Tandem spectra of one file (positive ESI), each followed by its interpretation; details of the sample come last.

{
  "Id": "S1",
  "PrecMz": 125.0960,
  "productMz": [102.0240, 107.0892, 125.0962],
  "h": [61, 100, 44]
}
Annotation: Composition C8H13O+; not identified further. This ion alone may not settle the call. tR 1.8 min.

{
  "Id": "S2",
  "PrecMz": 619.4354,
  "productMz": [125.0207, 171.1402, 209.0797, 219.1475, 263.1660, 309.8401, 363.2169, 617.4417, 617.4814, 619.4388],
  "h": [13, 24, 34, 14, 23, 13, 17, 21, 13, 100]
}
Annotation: Tentative composition C40H59O5+. tR 9.5 min.

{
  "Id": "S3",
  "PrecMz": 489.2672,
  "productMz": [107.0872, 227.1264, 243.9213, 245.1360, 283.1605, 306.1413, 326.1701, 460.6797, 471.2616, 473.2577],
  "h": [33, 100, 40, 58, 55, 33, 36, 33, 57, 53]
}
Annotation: Tentative composition C24H41O10+. This scan alone may not settle the call. Some main peaks are unassigned, so the spectrum may be mixed. tR 4.6 min.

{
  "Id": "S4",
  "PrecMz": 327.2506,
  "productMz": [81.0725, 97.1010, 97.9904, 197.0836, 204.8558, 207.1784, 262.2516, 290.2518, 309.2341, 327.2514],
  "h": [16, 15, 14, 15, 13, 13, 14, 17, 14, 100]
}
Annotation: Tentative composition C19H35O4+. This scan alone may not settle the call. tR 6.5 min.

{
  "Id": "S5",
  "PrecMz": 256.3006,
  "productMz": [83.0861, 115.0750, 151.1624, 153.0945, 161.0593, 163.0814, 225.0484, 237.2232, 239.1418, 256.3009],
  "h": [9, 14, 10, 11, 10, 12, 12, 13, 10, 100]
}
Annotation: Tentative composition C17H38N+. This scan alone may not settle the call. tR 6.1 min.

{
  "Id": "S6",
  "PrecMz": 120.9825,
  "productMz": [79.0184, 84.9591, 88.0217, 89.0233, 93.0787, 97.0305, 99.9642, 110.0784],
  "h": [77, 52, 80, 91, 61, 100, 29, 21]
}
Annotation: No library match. No formula scored well. tR 1.8 min.

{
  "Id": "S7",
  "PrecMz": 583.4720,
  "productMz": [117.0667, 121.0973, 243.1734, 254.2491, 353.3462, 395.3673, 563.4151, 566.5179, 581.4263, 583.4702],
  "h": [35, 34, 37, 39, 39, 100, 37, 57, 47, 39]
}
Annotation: Tentative composition C38H63O4+. Some main peaks are unassigned, so the spectrum may be mixed. tR 9.3 min.

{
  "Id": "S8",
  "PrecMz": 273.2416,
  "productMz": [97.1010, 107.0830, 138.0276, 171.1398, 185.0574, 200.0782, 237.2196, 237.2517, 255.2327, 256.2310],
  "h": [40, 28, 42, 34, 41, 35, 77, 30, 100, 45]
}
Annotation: Tentative composition C16H33O3+. Some main peaks are unassigned, so the spectrum may be mixed. tR 5.9 min.

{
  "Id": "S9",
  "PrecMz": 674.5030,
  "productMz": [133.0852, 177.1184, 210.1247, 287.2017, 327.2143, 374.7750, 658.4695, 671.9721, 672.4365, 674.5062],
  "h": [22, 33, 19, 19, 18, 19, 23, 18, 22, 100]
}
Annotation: Tentative composition C33H72NO12+. The call may need more than this one scan. tR 6.5 min.

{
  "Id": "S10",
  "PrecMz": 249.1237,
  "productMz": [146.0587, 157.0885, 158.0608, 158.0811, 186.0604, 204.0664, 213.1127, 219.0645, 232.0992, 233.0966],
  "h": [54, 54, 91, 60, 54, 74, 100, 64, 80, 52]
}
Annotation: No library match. No formula scored well. Precursor loses C2H7N to 204.0664, C3H9NO2 to 158.0608. tR 2.4 min.

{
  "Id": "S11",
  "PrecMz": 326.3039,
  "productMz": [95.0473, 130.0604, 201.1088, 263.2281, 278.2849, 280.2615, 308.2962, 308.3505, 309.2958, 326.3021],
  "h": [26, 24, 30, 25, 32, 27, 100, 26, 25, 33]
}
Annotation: Composition C20H40NO2+; not identified further. Some main peaks are unassigned, so the spectrum may be mixed. tR 5.6 min.

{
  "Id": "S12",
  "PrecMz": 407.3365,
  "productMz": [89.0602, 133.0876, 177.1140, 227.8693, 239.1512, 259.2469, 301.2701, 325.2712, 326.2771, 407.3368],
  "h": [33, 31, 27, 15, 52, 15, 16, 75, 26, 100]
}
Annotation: C22H47O6+; most likely C22H46O6 as [M+H]+. No structure assigned. tR 6.9 min.

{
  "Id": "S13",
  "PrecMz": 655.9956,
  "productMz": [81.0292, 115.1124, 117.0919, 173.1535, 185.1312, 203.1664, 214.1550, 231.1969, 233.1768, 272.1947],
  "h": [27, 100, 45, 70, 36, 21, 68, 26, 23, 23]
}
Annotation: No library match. No formula scored well. Low-mass fragments fit 117.0919 C6H13O2+, 115.1124 C7H15O+. tR 9.6 min.

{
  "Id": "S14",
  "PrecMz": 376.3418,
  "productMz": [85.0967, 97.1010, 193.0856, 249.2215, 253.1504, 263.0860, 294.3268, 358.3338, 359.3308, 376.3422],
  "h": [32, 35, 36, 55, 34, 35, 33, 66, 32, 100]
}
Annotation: Tentative composition C21H46NO4+. Some main peaks are unassigned, so the spectrum may be mixed. tR 5.9 min.

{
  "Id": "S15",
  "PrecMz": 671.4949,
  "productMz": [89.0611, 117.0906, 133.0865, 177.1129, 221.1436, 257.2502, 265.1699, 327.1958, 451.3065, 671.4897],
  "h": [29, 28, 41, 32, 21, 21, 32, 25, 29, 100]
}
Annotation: Tentative composition C34H71O12+. This ion alone may not settle the call. tR 6.8 min.

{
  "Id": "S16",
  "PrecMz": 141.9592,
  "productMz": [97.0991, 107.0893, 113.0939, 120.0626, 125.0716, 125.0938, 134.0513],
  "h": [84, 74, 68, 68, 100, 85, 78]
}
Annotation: Tentative composition C4NO3S+. This ion alone may not settle the call. Some main peaks are unassigned, so the spectrum may be mixed. tR 0.8 min.

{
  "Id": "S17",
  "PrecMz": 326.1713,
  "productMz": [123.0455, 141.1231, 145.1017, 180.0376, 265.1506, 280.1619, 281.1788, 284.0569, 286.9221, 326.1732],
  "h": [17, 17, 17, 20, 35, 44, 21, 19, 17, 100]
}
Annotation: Tentative composition C15H24N3O5+. This scan alone may not settle the call. tR 2.3 min.

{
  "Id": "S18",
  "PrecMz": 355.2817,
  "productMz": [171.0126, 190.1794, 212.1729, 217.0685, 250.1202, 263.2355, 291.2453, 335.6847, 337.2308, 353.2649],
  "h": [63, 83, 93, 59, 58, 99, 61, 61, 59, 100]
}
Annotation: Tentative composition C21H39O4+. This scan alone may not settle the call. Some main peaks are unassigned, so the spectrum may be mixed. tR 6.0 min.

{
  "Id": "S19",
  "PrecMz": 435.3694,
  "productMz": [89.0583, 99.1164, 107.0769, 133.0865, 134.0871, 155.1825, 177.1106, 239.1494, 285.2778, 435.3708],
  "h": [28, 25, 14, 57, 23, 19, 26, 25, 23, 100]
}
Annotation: Tentative composition C24H51O6+. tR 7.6 min.

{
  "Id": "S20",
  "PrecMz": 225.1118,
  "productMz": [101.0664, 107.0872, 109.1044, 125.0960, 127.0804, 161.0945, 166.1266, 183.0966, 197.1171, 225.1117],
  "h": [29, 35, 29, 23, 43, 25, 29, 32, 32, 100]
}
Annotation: Tentative composition C12H17O4+. This ion alone may not settle the call. tR 3.6 min.

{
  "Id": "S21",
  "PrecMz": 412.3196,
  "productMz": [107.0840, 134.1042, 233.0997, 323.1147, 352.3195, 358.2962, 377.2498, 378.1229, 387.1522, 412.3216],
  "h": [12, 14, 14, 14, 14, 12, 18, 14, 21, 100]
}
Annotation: Tentative composition C27H42NO2+. tR 6.0 min.

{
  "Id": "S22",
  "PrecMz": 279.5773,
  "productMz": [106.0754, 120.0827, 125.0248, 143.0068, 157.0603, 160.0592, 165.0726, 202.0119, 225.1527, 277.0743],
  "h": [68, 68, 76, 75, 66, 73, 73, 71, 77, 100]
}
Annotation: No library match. No formula scored well. tR 2.4 min.

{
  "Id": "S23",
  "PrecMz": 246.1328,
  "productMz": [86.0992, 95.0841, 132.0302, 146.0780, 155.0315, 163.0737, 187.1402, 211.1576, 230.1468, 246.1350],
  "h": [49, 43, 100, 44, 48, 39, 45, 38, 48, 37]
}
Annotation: Tentative composition C11H20NO5+. This scan alone may not settle the call. Some main peaks are unassigned, so the spectrum may be mixed. tR 2.3 min.

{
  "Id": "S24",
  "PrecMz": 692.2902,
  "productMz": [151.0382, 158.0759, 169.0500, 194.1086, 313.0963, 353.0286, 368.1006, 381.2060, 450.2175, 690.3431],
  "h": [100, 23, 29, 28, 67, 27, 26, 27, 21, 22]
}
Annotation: Tentative composition C34H46NO14+. (p = 0.58). tR 3.6 min.
Peak assignments: 151.0382: C8H7O3+ | 169.0500: C8H9O4+ | 194.1086: C15H14+• | 313.0963: C17H15NO5+• | 368.1006: C9H22NO14+ | 381.2060: C24H29O4+ | 450.2175: C16H36NO13+

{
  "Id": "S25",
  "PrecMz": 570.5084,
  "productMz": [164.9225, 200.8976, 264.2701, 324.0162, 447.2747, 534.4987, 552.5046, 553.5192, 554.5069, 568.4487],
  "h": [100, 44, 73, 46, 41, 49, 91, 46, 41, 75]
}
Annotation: Tentative composition C34H68NO5+. Some main peaks are unassigned, so the spectrum may be mixed. tR 9.3 min.

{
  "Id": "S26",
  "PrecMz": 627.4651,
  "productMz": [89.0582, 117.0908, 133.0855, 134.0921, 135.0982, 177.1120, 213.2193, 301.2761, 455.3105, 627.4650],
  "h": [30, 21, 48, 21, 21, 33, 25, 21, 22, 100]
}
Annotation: C32H67O11+; most likely C32H66O11 as [M+H]+. No structure assigned. tR 6.8 min.

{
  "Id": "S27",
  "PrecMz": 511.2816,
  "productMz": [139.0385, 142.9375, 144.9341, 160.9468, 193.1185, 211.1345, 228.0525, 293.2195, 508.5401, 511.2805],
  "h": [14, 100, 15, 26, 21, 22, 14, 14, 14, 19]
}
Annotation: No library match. No formula scored well. tR 9.1 min.

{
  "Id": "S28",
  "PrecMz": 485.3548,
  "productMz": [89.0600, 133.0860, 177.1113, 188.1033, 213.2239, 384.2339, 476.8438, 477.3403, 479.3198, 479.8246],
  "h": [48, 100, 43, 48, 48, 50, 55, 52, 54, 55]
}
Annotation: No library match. No formula scored well. Low-mass fragments fit 89.0600 C4H9O2+. tR 6.7 min.

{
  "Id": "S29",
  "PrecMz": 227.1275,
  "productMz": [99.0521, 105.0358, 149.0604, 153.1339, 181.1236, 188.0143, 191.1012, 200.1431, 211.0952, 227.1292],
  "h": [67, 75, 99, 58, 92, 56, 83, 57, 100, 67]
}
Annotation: Composition C12H19O4+; not identified further. Some main peaks are unassigned, so the spectrum may be mixed. tR 3.5 min.

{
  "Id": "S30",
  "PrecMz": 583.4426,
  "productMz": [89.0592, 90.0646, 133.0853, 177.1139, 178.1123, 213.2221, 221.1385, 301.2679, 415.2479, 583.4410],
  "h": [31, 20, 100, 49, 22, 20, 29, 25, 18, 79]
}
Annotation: Tentatively Polidocanol, CCCCCCCCCCCCOCCOCCOCCOCCOCCOCCOCCOCCOCCO or a related isomer (C30H62O10, [M+H]+). tR 6.8 min.

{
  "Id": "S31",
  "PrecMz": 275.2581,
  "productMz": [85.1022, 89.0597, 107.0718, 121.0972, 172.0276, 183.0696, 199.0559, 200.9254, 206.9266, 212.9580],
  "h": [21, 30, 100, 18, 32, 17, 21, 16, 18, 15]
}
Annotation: Tentative composition C16H35O3+. Some main peaks are unassigned, so the spectrum may be mixed. tR 6.9 min.

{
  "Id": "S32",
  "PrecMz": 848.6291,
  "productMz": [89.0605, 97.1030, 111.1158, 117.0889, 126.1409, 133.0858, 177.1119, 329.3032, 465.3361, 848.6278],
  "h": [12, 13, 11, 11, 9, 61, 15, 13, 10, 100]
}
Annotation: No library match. No formula scored well. Low-mass fragments fit 111.1158 C8H15+, 89.0605 C4H9O2+. tR 7.4 min.

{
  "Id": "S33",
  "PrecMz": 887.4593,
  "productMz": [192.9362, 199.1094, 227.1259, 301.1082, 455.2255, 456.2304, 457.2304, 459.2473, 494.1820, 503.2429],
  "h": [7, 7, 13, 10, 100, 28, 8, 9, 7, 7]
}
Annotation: Tentative composition C42H72NaO18+. tR 4.5 min.
Peak assignments: 199.1094: C12H16NaO+ | 301.1082: C17H17O5+ | 503.2429: C22H40NaO11+

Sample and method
Organism listed for the study: Homo sapiens
MS platform: maXis
Preparation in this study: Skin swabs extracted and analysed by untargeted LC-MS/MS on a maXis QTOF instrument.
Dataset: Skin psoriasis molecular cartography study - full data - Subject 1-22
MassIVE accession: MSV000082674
